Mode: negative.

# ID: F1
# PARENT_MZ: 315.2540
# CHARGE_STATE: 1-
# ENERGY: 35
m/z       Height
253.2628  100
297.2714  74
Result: Best ion formula, uncertain: C18H35O4-. Much of the strong signal is not assigned to this ion. Retention time: 6094 s.

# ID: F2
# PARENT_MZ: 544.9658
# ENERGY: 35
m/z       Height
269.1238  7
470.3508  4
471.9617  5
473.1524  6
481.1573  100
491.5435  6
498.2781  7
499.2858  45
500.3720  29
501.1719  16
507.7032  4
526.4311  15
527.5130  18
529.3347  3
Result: Reads as inorganic or metal-containing ion. A better scan would help confirm this. (p = 0.78). Retention time: 6014 s.

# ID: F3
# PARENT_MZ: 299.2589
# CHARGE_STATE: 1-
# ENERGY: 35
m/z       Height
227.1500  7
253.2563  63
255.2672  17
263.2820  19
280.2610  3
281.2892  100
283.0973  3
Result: Best ion formula, uncertain: C18H35O3-. Much of the strong signal is not assigned to this ion. Retention time: 6064 s.

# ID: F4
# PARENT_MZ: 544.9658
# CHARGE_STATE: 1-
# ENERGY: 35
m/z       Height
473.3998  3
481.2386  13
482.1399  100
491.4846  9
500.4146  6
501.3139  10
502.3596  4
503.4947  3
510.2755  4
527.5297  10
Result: Reads as inorganic or metal-containing ion. A better scan would help confirm this. (p = 0.78). Retention time: 6034 s.

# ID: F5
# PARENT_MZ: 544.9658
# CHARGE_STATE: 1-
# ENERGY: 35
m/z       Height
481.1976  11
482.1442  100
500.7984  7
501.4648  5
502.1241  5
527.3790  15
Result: Reads as inorganic or metal-containing ion. A better scan would help confirm this. (p = 0.78). Retention time: 6057 s.

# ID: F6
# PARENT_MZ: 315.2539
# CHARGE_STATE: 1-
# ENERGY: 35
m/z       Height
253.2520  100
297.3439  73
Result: Best ion formula, uncertain: C18H35O4-. Retention time: 6065 s.

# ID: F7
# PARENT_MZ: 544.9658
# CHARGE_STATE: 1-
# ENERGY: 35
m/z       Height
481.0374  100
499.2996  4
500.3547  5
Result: Reads as inorganic or metal-containing ion. A better scan would help confirm this. (p = 0.78). Retention time: 6067 s.

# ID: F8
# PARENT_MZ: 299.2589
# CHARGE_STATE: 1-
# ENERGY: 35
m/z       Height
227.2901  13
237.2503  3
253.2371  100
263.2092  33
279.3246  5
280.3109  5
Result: Best ion formula, uncertain: C18H35O3-. Much of the strong signal is not assigned to this ion. Retention time: 6063 s.

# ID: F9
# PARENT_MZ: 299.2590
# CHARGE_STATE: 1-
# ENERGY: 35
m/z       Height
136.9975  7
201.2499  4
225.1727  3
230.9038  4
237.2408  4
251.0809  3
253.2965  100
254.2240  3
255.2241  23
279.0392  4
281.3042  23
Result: Best ion formula, uncertain: C18H35O3-. Much of the strong signal is not assigned to this ion. Retention time: 6174 s.

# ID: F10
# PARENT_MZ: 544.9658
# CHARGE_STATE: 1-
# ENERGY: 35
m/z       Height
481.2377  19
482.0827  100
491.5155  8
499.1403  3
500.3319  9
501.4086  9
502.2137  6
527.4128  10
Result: Reads as inorganic or metal-containing ion. A better scan would help confirm this. (p = 0.78). Retention time: 6054 s.

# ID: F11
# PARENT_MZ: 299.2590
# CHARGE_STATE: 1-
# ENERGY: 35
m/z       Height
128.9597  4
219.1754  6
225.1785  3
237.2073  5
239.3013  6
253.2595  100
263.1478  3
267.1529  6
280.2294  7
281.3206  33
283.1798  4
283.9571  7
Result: Best ion formula, uncertain: C18H35O3-. Much of the strong signal is not assigned to this ion. Retention time: 6118 s.

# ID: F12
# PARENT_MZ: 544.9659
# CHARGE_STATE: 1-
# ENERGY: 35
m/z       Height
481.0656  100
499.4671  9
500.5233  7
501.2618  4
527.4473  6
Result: Reads as inorganic or metal-containing ion. A better scan would help confirm this. (p = 0.78). Retention time: 6071 s.

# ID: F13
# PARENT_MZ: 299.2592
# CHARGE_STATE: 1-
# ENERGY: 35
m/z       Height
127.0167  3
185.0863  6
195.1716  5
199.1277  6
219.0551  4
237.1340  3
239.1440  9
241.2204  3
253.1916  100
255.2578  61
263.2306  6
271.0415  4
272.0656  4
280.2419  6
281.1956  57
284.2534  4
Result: Best ion formula, uncertain: C18H35O3-. Much of the strong signal is not assigned to this ion. Retention time: 6120 s.

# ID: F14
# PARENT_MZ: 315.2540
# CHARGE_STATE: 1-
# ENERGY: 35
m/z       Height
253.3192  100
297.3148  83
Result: Best ion formula, uncertain: C18H35O4-. Much of the strong signal is not assigned to this ion. Retention time: 6089 s.

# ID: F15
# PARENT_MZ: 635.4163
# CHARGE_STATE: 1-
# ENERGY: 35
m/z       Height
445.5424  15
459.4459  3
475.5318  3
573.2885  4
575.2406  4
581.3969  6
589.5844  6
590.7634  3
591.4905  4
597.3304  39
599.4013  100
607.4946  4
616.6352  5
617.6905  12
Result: Best ion formula, uncertain: C36H59O9-. Retention time: 6207 s.

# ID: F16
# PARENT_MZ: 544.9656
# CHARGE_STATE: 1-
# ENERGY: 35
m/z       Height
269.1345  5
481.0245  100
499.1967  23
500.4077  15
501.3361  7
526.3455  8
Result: Reads as inorganic or metal-containing ion. A better scan would help confirm this. (p = 0.78). Retention time: 6016 s.

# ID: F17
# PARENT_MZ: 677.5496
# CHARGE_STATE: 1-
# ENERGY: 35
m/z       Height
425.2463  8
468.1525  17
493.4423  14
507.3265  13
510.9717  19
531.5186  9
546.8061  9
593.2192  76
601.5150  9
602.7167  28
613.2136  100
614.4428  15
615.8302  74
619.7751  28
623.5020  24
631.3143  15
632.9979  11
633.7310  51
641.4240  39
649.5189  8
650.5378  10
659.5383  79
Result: Mass differences fit H2O to 659.5383, HCN to 650.5378. No formula scored well. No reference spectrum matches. Retention time: 6210 s.

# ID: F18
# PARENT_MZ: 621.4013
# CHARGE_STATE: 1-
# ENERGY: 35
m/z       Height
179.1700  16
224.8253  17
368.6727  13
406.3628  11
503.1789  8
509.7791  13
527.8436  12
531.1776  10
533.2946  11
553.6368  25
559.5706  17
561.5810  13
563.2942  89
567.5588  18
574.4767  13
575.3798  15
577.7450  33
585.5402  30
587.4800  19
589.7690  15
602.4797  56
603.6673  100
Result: Best ion formula, uncertain: C35H57O9-. Much of the strong signal is not assigned to this ion. Retention time: 6207 s.

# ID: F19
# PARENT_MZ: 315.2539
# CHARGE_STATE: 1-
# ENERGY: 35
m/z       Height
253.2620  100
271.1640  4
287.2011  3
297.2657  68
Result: Best ion formula, uncertain: C18H35O4-. Much of the strong signal is not assigned to this ion. Retention time: 6035 s.

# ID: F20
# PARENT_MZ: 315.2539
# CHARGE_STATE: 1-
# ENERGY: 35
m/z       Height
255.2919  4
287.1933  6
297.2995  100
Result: Best ion formula, uncertain: C18H35O4-. Much of the strong signal is not assigned to this ion. Retention time: 6037 s.

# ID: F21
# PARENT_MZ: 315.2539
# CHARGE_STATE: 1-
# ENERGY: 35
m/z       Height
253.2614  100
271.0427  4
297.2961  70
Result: Best ion formula, uncertain: C18H35O4-. Much of the strong signal is not assigned to this ion. Retention time: 6058 s.

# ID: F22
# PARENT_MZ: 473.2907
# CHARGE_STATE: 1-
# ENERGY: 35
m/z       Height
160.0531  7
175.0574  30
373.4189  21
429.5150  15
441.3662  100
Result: Best ion formula, uncertain: C28H41O6-. Much of the strong signal is not assigned to this ion. Retention time: 6046 s.

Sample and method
Listed for the study as a whole: Petroselinum crispum, blank sample
Instrument: LTQ-FT (Thermo Fisher Scientific)
This injection: tissue: root; cultivar: Paramount; organism: Petroselinum crispum
Title: LC-MS analysis of parsley
Accession: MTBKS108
